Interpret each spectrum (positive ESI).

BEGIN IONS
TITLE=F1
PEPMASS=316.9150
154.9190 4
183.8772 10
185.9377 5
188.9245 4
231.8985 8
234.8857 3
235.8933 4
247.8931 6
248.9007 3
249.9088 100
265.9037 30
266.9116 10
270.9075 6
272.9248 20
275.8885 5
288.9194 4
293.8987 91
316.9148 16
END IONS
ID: Reads as inorganic or metal-containing ion. RT = 13.2 min

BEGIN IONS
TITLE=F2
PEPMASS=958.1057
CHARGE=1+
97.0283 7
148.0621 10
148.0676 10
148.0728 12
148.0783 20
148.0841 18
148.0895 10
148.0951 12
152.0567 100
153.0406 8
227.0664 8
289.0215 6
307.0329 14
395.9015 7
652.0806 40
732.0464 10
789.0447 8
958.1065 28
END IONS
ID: Ion C28H35N9O23P3+, likely [M]+ of C28H35N9O23P3; structure open. RT = 13.2 min.
Peaks: m/z 97.0283 C5H5O2+ | m/z 152.0567 C5H6N5O+ | m/z 153.0406 C5H5N4O2+ | m/z 958.1065 C28H35N9O23P3+ precursor

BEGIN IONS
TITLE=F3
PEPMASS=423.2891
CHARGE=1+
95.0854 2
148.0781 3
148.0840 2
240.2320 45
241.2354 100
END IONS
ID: Ion formula C20H43N2O5S+; adduct and structure open. RT = 13.2 min

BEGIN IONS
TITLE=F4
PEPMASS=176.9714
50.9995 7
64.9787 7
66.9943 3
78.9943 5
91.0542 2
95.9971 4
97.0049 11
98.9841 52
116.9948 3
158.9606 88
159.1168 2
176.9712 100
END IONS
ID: Tentatively Medronic acid, O=P(O)(O)CP(=O)(O)O (CH6O6P2, [M+H]+). Likely class: Organic phosphonic acids and derivatives. RT = 13.2 min.
Peaks: m/z 97.0049 CH6O3P+ (HPO3 lost) | m/z 158.9606 CH5O5P2+ (H2O lost) | m/z 176.9712 CH7O6P2+ precursor
Possible structures for CH6O6P2 [M+H]+ (probability): Medronic acid, O=P(O)(O)CP(=O)(O)O: 0.65 | not listed: 0.35

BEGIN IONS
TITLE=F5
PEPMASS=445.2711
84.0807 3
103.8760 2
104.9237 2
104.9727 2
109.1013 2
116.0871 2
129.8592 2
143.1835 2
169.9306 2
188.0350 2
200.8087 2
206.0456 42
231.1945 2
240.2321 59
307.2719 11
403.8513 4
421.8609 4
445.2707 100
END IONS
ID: [M+Na]+ of C20H42N2O5S; probably CCCCCCCCCCCC(=O)NCCC[N+](C)(C)CC(O)CS(=O)(=O)[O-] or a near isomer. Likely class: Fatty Acyls. RT = 13.2 min.
Peaks: m/z 84.0807 C5H10N+ | m/z 240.2321 C15H30NO+ | m/z 307.2719 C17H36N2NaO+ | m/z 445.2707 C20H42N2NaO5S+ precursor
Possible structures for C20H42N2O5S [M+Na]+ (probability): CCCCCCCCCCCC(=O)NCCC[N+](C)(C)CC(O)CS(=O)(=O)[O-]: 0.77 | not listed: 0.23

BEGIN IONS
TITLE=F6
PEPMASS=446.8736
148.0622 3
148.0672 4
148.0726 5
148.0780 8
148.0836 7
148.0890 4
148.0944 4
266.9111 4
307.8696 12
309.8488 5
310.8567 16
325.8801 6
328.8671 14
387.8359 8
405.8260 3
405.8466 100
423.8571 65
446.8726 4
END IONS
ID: Reads as inorganic or metal-containing ion. RT = 13.3 min

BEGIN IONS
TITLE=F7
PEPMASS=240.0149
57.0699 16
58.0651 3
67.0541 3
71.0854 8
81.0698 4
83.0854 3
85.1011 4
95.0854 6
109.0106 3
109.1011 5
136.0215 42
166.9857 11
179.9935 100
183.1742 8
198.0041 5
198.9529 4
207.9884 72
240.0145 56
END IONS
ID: Tentatively methyl 2-(1,3-benzothiazol-2-ylsulfanyl)acetate, COC(=O)CSc1nc2ccccc2s1 (C10H9NO2S2, [M+H]+). Likely class: Benzothiazoles. RT = 13.3 min.
Peaks: m/z 136.0215 C7H6NS+ | m/z 166.9857 C7H5NS2+• | m/z 179.9935 C8H6NS2+ (C2H4O2 lost) | m/z 198.0041 C8H8NOS2+ (C2H2O lost) | m/z 207.9884 C9H6NOS2+ (CH4O lost) | m/z 240.0145 C10H10NO2S2+ precursor
Possible structures for C10H9NO2S2 [M+H]+ (probability): methyl 2-(1,3-benzothiazol-2-ylsulfanyl)acetate, COC(=O)CSc1nc2ccccc2s1: 0.67 | not listed: 0.33

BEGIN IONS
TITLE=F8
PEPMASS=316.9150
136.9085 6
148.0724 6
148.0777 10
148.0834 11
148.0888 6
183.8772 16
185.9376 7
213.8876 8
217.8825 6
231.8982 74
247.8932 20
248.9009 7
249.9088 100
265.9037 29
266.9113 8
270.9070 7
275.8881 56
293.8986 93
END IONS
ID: Reads as inorganic or metal-containing ion. RT = 13.3 min

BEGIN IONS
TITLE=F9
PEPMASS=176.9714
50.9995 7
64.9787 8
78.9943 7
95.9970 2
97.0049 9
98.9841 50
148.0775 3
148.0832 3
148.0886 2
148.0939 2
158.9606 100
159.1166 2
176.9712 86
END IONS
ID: Tentatively Medronic acid, O=P(O)(O)CP(=O)(O)O (CH6O6P2, [M+H]+). Likely class: Organic phosphonic acids and derivatives. RT = 13.3 min.
Peaks: m/z 97.0049 CH6O3P+ (HPO3 lost) | m/z 158.9606 CH5O5P2+ (H2O lost) | m/z 176.9712 CH7O6P2+ precursor
Possible structures for CH6O6P2 [M+H]+ (probability): Medronic acid, O=P(O)(O)CP(=O)(O)O: 0.65 | not listed: 0.35

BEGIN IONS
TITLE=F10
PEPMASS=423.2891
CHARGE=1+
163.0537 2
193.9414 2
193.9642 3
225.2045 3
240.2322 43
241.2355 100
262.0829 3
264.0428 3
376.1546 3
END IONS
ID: Best ion formula, uncertain: C20H43N2O5S+. RT = 13.3 min

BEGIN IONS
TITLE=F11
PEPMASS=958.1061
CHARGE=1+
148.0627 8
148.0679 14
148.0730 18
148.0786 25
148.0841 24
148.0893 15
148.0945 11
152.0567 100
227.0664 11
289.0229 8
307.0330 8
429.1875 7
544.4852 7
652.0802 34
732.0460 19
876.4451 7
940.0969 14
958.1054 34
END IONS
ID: Ion C28H35N9O23P3+, likely [M]+ of C28H35N9O23P3; structure open. RT = 13.3 min.
Peaks: m/z 152.0567 C5H6N5O+ | m/z 958.1054 C28H35N9O23P3+ precursor

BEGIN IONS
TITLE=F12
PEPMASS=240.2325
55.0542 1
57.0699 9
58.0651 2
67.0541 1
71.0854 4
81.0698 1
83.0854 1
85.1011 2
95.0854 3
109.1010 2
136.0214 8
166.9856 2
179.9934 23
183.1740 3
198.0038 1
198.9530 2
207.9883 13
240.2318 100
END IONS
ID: Best ion formula, uncertain: C15H30NO+. A better scan would help confirm this. RT = 13.3 min

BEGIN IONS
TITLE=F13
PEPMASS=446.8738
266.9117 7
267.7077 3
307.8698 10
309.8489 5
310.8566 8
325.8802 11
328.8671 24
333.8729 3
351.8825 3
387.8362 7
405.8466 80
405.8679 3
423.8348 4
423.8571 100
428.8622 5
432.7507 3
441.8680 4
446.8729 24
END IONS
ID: Reads as inorganic or metal-containing ion. RT = 13.3 min

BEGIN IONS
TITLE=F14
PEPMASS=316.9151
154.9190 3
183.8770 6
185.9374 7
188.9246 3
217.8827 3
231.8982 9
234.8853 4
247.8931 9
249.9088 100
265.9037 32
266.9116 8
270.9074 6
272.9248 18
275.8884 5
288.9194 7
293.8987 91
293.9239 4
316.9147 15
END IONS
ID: Reads as inorganic or metal-containing ion. RT = 13.3 min

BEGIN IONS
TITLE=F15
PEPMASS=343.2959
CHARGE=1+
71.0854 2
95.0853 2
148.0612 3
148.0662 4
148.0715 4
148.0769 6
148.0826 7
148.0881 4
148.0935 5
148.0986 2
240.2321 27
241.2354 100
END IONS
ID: Best ion formula, uncertain: C19H39N2O3+. Much of the strong signal is not assigned to this ion. RT = 13.3 min

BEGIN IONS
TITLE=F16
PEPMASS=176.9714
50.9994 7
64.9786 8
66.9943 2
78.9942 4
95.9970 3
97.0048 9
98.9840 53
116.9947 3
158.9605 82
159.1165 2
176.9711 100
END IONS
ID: Tentatively Medronic acid, O=P(O)(O)CP(=O)(O)O (CH6O6P2, [M+H]+). Likely class: Organic phosphonic acids and derivatives. RT = 13.3 min.
Peaks: m/z 97.0048 CH6O3P+ (HPO3 lost) | m/z 158.9605 CH5O5P2+ (H2O lost) | m/z 176.9711 CH7O6P2+ precursor
Possible structures for CH6O6P2 [M+H]+ (probability): Medronic acid, O=P(O)(O)CP(=O)(O)O: 0.65 | not listed: 0.35

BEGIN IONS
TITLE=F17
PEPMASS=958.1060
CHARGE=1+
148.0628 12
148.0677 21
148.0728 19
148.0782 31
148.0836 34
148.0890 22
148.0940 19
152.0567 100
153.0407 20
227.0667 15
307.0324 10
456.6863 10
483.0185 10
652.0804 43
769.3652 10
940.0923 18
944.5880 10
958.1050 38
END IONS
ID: Ion C28H35N9O23P3+, likely [M]+ of C28H35N9O23P3; structure open. RT = 13.3 min.
Peaks: m/z 152.0567 C5H6N5O+ | m/z 153.0407 C5H5N4O2+ | m/z 940.0923 C28H33N9O22P3+ (H2O lost) | m/z 958.1050 C28H35N9O23P3+ precursor

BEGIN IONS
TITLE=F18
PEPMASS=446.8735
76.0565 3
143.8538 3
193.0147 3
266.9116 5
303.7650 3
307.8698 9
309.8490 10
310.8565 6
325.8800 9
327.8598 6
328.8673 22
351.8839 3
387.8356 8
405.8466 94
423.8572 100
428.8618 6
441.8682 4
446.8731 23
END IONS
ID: Reads as inorganic or metal-containing ion. RT = 13.4 min

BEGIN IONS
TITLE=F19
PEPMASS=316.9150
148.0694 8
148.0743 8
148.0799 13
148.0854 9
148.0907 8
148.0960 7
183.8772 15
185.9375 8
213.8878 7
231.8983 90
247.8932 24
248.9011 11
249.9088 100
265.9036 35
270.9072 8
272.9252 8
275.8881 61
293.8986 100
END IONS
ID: Reads as inorganic or metal-containing ion. RT = 13.4 min

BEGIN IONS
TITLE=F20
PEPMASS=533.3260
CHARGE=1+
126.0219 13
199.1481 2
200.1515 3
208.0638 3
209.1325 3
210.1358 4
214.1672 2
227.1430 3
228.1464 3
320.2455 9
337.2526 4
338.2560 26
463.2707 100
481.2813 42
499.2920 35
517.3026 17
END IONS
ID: Tentatively Taurocholic acid, CC(CCC(=O)NCCS(=O)(=O)O)C1CCC2C3C(O)CC4CC(O)CCC4(C)C3CC(O)C12C (C26H45NO7S, [M+NH4]+). Likely class: Steroids and steroid derivatives. RT = 13.4 min.
Peaks: m/z 126.0219 C2H8NO3S+ | m/z 338.2560 C19H34N2O3+• | m/z 463.2707 C23H43O7S+ (C3H6N2 lost)
Possible structures for C26H45NO7S [M+NH4]+ (probability): Taurocholic acid, CC(CCC(=O)NCCS(=O)(=O)O)C1CCC2C3C(O)CC4CC(O)CCC4(C)C3CC(O)C12C: 0.69 | not listed: 0.31

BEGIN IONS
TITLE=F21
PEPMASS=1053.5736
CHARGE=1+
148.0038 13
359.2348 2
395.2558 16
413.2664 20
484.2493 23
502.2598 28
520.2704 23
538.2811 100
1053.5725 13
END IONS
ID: Ion formula C52H90N2NaO14S2+; adduct and structure open. Much of the strong signal is not assigned to this ion. RT = 13.4 min

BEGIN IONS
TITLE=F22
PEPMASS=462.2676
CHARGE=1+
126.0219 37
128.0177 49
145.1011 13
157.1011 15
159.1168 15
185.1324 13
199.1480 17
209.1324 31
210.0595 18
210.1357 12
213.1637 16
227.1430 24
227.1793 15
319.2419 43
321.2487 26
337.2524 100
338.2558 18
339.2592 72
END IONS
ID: Best ion formula, uncertain: C26H40NO4S+. A better scan would help confirm this. RT = 13.5 min.
Peaks: m/z 126.0219 C2H8NO3S+ | m/z 145.1011 C11H13+ | m/z 157.1011 C12H13+ | m/z 159.1168 C12H15+ | m/z 185.1324 C14H17+ | m/z 199.1480 C15H19+ | m/z 209.1324 C16H17+ | m/z 213.1637 C16H21+ | m/z 227.1430 C16H19O+ | m/z 227.1793 C17H23+ | m/z 319.2419 C24H31+ | m/z 321.2487 C20H35NS+• | m/z 337.2524 C24H33O+

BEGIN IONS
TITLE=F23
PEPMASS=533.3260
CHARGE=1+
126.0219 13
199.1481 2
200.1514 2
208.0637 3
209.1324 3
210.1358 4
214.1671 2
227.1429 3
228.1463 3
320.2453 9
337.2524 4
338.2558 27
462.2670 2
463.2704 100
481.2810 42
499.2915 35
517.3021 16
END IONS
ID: Best ion formula, uncertain: C26H49N2O7S+. RT = 13.5 min

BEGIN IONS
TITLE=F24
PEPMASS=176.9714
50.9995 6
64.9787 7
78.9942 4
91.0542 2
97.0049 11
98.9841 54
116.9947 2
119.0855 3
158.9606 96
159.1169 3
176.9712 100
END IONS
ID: Tentatively Medronic acid, O=P(O)(O)CP(=O)(O)O (CH6O6P2, [M+H]+). Likely class: Organic phosphonic acids and derivatives. RT = 13.6 min.
Peaks: m/z 97.0049 CH6O3P+ (HPO3 lost) | m/z 158.9606 CH5O5P2+ (H2O lost) | m/z 176.9712 CH7O6P2+ precursor
Possible structures for CH6O6P2 [M+H]+ (probability): Medronic acid, O=P(O)(O)CP(=O)(O)O: 0.65 | not listed: 0.35

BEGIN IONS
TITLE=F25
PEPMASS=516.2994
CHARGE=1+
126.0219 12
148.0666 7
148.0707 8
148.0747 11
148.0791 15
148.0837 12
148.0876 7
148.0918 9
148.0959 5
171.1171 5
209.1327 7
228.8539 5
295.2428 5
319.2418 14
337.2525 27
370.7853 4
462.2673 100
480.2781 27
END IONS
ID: [M+H]+ of C26H45NO7S; probably Taurocholic acid, CC(CCC(=O)NCCS(=O)(=O)O)C1CCC2C3C(O)CC4CC(O)CCC4(C)C3CC(O)C12C or a near isomer. Likely class: Steroids and steroid derivatives. RT = 13.6 min.
Peaks: m/z 126.0219 C2H8NO3S+ | m/z 171.1171 C13H15+ | m/z 209.1327 C16H17+ | m/z 319.2418 C24H31+ | m/z 337.2525 C24H33O+ | m/z 462.2673 C26H40NO4S+ (3 H2O lost) | m/z 480.2781 C26H42NO5S+ (2 H2O lost)
Possible structures for C26H45NO7S [M+H]+ (probability): CC(CCC(=O)NCCS(=O)(=O)O)C1CCC2C3(O)CCC4CC(O)CCC4(C)C3CC(O)C12C: 0.16 | CC(CCC(=O)NCCS(=O)(=O)O)C1CCC2C3CC(O)C4CC(O)CCC4(C)C3CC(O)C12C: 0.07 | Taurocholic acid, CC(CCC(=O)NCCS(=O)(=O)O)C1CCC2C3C(O)CC4CC(O)CCC4(C)C3CC(O)C12C: 0.07 | taurohyocholic acid, CC(CCC(=O)NCCS(=O)(=O)O)C1CCC2C3C(O)C(O)C4CC(O)CCC4(C)C3CCC12C: 0.05 | not listed: 0.65

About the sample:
Species: Escherichia coli
Acquired on: Orbitrap Fusion Lumos
Preparation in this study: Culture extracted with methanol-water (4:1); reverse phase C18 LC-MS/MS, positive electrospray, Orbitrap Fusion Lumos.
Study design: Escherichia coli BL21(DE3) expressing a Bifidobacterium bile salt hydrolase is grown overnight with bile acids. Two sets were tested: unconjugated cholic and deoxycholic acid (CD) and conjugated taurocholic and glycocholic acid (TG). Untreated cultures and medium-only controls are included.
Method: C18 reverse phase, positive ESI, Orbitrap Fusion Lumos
Strain: BL21(DE3)
Extract: methanol-water (4:1)
Material: bacterial culture
Genotype: expressing Bifidobacterium bile salt hydrolase
Treatment: untreated
Bile acid set: conjugated (TG)
Study: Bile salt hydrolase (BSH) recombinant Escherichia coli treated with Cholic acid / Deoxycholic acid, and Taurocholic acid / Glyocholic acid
Tags: Escherichia coli BL21 (DE3), Cholic Acid, Deoxycholic Acid, Taurochloric acid, Glyococholic acid, Bile salt hydrolase
